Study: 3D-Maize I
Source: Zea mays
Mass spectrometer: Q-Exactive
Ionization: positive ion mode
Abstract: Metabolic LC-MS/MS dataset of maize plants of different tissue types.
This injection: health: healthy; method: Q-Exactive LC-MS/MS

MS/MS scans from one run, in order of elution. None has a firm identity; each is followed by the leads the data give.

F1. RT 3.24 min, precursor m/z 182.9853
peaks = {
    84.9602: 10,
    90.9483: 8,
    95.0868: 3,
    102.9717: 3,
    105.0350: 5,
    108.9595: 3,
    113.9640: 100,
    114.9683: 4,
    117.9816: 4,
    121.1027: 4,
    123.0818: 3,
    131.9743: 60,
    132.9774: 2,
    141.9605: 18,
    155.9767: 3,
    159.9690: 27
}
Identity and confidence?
Likely inorganic or metal-containing ion.

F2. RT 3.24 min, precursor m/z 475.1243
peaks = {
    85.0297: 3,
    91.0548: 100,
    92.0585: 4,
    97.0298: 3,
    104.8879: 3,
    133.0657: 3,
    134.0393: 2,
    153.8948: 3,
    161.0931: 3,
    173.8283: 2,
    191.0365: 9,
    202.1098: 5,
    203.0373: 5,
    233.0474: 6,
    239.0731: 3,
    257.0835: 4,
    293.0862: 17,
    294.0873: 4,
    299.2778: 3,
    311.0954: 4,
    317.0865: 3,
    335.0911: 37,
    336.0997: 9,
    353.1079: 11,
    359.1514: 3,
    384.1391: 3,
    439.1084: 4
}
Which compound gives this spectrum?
Small ions: 91.0548 C7H7+. Formula: undetermined. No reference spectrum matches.

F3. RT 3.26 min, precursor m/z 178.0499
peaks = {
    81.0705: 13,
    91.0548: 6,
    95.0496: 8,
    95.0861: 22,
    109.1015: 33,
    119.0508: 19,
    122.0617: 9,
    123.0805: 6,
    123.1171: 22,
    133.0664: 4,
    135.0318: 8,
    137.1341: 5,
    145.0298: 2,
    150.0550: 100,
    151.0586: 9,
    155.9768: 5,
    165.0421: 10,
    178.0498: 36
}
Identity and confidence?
C9H8NO3+; most likely C9H7NO3 as [M+H]+. No structure assigned. This scan alone may not settle the call.
Peak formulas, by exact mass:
- m/z 178.0498 C9H8NO3+ precursor
- m/z 165.0421 C8H7NO3+•
- m/z 150.0550 C8H8NO2+ loss of CO
- m/z 95.0496 C6H7O+ loss of C3HNO2
- m/z 91.0548 C7H7+ loss of C2HNO3
Possible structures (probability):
- 7% 5-Methoxyisatin, COc1ccc2c(c1)C(=O)C(=O)N2 as [M+H]+
- 3% 2-Hydroxy-7-methoxy-2H-1,4-benzoxazin-3(4H)-one, COc1ccc2c(c1)OC(O)C(=O)N2 as [M+H-H2O]+
- 90% not listed

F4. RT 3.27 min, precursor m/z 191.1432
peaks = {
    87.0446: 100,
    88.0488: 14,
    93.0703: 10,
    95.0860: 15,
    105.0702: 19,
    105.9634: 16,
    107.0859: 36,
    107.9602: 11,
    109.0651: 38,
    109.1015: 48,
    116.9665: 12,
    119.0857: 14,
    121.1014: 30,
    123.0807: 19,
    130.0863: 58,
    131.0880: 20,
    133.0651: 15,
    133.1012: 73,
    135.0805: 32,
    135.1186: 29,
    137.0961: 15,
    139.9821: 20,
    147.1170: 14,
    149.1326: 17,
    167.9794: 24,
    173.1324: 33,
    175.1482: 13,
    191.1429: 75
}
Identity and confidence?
The ion is C13H19O+.
Peak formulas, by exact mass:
- m/z 191.1429 C13H19O+ precursor
- m/z 173.1324 C13H17+ loss of H2O
- m/z 149.1326 C11H17+ loss of C2H2O
- m/z 147.1170 C11H15+ loss of C2H4O
- m/z 137.0961 C9H13O+ loss of C4H6
- m/z 135.0805 C9H11O+ loss of C4H8
- m/z 133.1012 C10H13+ loss of C3H6O
- m/z 133.0651 C9H9O+ loss of C4H10
- m/z 123.0807 C8H11O+ loss of C5H8
- m/z 121.1014 C9H13+ loss of C4H6O
- m/z 119.0857 C9H11+ loss of C4H8O
- m/z 109.1015 C8H13+ loss of C5H6O
- m/z 109.0651 C7H9O+ loss of C6H10
- m/z 107.0859 C8H11+ loss of C5H8O
- m/z 105.0702 C8H9+ loss of C5H10O
- m/z 95.0860 C7H11+ loss of C6H8O
- m/z 93.0703 C7H9+ loss of C6H10O
Possible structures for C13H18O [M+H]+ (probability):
- 15% 4-(2,6,6-trimethylcyclohex-2-en-1-ylidene)but-3-en-2-one, CC(=O)C=C=C1C(C)=CCCC1(C)C
- 4% 4-(2,4,4-trimethylcyclohexa-1,5-dien-1-yl)but-3-en-2-one, CC(=O)C=CC1=C(C)CC(C)(C)C=C1
- 81% not listed

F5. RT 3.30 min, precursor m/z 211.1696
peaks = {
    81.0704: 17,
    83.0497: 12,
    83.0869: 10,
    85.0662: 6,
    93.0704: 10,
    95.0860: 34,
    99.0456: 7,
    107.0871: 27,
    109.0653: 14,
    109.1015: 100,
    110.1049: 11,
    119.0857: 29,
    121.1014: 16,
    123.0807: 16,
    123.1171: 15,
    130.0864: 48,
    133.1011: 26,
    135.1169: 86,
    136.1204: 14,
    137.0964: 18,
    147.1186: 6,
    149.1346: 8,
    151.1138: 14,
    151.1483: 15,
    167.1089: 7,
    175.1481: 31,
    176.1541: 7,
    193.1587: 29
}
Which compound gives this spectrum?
C13H23O2+; most likely C13H22O2 as [M+H]+. No structure assigned.
Peak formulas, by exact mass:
- m/z 193.1587 C13H21O+ loss of H2O
- m/z 175.1481 C13H19+ loss of 2 H2O
- m/z 151.1483 C11H19+ loss of C2H4O2
- m/z 137.0964 C9H13O+ loss of C4H10O
- m/z 135.1169 C10H15+ loss of C3H8O2
- m/z 133.1011 C10H13+ loss of C3H10O2
- m/z 123.1171 C9H15+ loss of C4H8O2
- m/z 123.0807 C8H11O+ loss of C5H12O
- m/z 121.1014 C9H13+ loss of C4H10O2
- m/z 109.1015 C8H13+
- m/z 109.0653 C7H9O+
- m/z 95.0860 C7H11+
- m/z 93.0704 C7H9+
- m/z 83.0497 C5H7O+
- m/z 81.0704 C6H9+

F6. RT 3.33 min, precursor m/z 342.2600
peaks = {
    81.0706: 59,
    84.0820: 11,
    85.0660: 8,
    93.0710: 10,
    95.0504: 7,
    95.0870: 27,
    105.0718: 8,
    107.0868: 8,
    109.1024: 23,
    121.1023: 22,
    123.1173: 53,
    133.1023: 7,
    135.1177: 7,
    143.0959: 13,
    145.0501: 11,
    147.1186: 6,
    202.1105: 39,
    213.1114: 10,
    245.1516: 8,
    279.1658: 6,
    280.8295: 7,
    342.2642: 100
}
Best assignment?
Small ions: 135.1177 C10H15+, 133.1023 C10H13+, 123.1173 C9H15+, 121.1023 C9H13+, 93.0710 C7H9+, 81.0706 C6H9+. Formula: undetermined. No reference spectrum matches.

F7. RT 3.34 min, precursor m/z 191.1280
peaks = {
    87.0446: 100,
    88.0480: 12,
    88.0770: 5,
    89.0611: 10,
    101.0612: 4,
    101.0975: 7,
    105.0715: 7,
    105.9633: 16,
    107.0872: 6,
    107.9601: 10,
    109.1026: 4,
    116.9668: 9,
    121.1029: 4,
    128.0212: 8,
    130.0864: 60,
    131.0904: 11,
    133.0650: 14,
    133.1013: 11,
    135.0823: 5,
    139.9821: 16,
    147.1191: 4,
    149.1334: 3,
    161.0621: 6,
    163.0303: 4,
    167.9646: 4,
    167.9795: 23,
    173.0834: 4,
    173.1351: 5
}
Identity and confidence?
C9H19O4+; most likely C9H18O4 as [M+H]+. No structure assigned. Some main peaks are unassigned, so the spectrum may be mixed.

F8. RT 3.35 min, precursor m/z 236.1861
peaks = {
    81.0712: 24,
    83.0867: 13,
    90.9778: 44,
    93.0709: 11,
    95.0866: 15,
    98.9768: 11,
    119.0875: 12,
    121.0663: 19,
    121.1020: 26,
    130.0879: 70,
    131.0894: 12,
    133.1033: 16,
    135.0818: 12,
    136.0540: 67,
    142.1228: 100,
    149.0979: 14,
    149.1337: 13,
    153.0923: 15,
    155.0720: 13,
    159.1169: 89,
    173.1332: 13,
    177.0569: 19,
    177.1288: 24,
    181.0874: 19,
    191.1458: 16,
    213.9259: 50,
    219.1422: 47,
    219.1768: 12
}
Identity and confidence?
Formula: undetermined. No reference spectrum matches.

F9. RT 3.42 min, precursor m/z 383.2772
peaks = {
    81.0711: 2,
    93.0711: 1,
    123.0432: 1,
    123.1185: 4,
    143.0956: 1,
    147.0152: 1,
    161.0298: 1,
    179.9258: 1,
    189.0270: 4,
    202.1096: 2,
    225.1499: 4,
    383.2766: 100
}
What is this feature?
Ion formula probably C20H40NaO5+. This ion alone may not settle the call.

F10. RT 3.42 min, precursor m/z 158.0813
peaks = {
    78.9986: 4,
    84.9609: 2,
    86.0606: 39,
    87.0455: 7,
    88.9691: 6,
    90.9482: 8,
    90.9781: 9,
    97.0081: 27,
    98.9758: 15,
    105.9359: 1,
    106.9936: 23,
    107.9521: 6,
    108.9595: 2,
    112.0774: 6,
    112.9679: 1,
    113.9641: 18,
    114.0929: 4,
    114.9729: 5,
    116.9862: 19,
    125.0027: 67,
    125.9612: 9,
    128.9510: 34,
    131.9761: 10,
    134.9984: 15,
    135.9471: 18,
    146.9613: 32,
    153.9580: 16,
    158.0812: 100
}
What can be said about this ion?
The ion is C7H12NO3+. This ion alone may not settle the call. Some main peaks are unassigned, so the spectrum may be mixed.

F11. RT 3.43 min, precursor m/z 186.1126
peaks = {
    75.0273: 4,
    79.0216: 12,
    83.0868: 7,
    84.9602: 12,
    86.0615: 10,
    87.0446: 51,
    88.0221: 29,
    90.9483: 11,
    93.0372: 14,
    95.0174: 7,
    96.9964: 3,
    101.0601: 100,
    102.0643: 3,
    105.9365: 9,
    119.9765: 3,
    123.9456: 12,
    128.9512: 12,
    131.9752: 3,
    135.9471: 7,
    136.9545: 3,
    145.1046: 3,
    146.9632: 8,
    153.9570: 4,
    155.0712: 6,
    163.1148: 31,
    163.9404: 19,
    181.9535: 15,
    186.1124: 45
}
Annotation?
Ion formula probably C9H16NO3+.

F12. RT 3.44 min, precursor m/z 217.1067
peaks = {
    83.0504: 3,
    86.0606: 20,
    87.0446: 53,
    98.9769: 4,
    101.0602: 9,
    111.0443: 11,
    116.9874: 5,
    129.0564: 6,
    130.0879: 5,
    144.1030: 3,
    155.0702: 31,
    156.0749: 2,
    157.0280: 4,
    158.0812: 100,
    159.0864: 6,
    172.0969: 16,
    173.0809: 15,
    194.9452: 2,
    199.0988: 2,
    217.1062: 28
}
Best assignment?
[M+Na]+ of C9H14N4O; best candidate, uncertain: Azimexon, CC(C)(N1CC1C#N)N1CC1C(N)=O. The call may need more than this one scan.
Peak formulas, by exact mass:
- m/z 217.1062 C9H14N4NaO+ precursor
- m/z 173.0809 C7H10N4Na+ loss of C2H4O
- m/z 158.0812 C8H11N2Na+•
- m/z 86.0606 C4H8NO+
Possible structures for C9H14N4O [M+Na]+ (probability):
- 51% Azimexon, CC(C)(N1CC1C#N)N1CC1C(N)=O
- 49% not listed

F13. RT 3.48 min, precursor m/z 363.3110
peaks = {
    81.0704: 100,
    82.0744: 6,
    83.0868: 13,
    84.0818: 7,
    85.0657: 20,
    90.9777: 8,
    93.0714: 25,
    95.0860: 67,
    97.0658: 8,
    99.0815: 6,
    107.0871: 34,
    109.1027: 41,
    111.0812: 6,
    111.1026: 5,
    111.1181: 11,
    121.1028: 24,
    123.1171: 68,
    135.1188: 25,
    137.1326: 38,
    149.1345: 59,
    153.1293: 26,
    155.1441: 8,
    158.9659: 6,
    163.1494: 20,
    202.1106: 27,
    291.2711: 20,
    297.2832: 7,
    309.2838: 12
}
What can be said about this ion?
C20H43O5+; most likely C20H42O5 as [M+H]+. No structure assigned.
Peak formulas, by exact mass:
- m/z 163.1494 C12H19+
- m/z 155.1441 C10H19O+
- m/z 137.1326 C10H17+
- m/z 123.1171 C9H15+
- m/z 111.1181 C8H15+
- m/z 111.0812 C7H11O+
- m/z 99.0815 C6H11O+
- m/z 97.0658 C6H9O+
- m/z 95.0860 C7H11+
- m/z 85.0657 C5H9O+
- m/z 83.0868 C6H11+
- m/z 81.0704 C6H9+

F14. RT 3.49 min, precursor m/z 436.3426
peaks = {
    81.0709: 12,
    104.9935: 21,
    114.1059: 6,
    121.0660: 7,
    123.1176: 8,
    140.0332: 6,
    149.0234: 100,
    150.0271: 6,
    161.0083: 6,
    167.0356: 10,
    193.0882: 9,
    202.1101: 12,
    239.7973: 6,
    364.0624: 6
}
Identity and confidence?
Ion formula probably C26H46NO4+.
Peak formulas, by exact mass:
- m/z 149.0234 C8H5O3+
- m/z 123.1176 C9H15+
- m/z 121.0660 C8H9O+
- m/z 81.0709 C6H9+
Possible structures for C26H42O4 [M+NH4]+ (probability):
- 13% Dinonyl phthalate, CCCCCCCCCOC(=O)c1ccccc1C(=O)OCCCCCCCCC
- 7% 2-octadecoxycarbonylbenzoic acid, CCCCCCCCCCCCCCCCCCOC(=O)c1ccccc1C(=O)O
- 7% bis(2-ethylheptyl) benzene-1,2-dicarboxylate, CCCCCC(CC)COC(=O)c1ccccc1C(=O)OCC(CC)CCCCC
- 6% Octyl decyl phthalate, CCCCCCCCCCOC(=O)c1ccccc1C(=O)OCCCCCCCC
- 3% 2-(16-methylheptadecan-7-yloxycarbonyl)benzoic acid, CCCCCCC(CCCCCCCCC(C)C)OC(=O)c1ccccc1C(=O)O
- 64% not listed

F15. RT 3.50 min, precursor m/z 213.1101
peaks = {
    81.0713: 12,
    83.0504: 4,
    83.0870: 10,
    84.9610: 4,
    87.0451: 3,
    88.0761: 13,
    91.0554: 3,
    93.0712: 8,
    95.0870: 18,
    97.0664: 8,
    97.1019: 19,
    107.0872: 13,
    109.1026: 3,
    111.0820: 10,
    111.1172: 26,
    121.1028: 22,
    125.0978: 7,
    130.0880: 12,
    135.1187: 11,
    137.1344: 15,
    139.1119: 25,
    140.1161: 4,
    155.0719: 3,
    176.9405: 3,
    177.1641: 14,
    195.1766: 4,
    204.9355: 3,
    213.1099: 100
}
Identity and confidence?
The ion is C9H18NaO4+. This ion alone may not settle the call.

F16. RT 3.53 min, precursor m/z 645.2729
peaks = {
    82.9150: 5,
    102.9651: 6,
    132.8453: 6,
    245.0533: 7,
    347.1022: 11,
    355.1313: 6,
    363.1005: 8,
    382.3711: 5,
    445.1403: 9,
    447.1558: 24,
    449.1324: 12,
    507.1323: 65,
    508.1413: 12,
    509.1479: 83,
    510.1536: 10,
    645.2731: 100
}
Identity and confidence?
Ion formula probably C28H46NaO15+. This scan alone may not settle the call.
Peak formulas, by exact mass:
- m/z 645.2731 C28H46NaO15+ precursor
- m/z 509.1479 C18H30NaO15+
- m/z 507.1323 C18H28NaO15+
- m/z 449.1324 C18H25O13+

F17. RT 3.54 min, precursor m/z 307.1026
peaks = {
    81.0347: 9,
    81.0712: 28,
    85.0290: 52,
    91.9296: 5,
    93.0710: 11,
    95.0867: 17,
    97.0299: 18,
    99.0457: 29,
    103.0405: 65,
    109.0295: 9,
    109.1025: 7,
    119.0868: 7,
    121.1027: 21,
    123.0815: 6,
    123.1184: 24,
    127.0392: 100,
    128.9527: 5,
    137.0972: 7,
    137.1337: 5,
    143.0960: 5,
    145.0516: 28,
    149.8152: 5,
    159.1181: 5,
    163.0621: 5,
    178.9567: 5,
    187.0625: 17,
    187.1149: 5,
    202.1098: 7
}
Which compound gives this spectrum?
The ion is C12H19O9+. This ion alone may not settle the call.

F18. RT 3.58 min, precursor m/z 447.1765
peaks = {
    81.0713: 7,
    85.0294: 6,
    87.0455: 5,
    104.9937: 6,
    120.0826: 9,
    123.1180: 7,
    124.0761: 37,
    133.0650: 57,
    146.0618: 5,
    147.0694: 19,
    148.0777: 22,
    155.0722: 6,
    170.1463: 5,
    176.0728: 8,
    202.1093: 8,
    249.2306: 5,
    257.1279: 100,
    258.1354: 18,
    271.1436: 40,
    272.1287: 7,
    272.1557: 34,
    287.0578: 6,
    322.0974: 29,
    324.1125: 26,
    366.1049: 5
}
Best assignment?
Likely metal adduct ion.

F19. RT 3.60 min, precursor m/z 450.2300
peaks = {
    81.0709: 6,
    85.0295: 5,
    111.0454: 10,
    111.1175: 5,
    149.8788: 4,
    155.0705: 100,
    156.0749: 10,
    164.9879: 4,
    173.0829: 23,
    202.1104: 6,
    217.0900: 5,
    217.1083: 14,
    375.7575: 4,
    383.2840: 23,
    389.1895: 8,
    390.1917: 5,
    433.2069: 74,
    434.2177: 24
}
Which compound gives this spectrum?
Likely 1,4,7,14,17,20-hexaoxacyclohexacosane-8,13,21,26-tetrone, O=C1CCCCC(=O)OCCOCCOC(=O)CCCCC(=O)OCCOCCO1 (C20H32O10, [M+NH4]+).
Peak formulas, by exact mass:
- m/z 434.2177 C20H34O10+•
- m/z 433.2069 C20H33O10+ loss of NH3
- m/z 217.1083 C10H17O5+
- m/z 155.0705 C8H11O3+
- m/z 111.1175 C8H15+
- m/z 85.0295 C4H5O2+
- m/z 81.0709 C6H9+
Possible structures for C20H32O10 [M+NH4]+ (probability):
- 71% 1,4,7,14,17,20-hexaoxacyclohexacosane-8,13,21,26-tetrone, O=C1CCCCC(=O)OCCOCCOC(=O)CCCCC(=O)OCCOCCO1
- 29% not listed
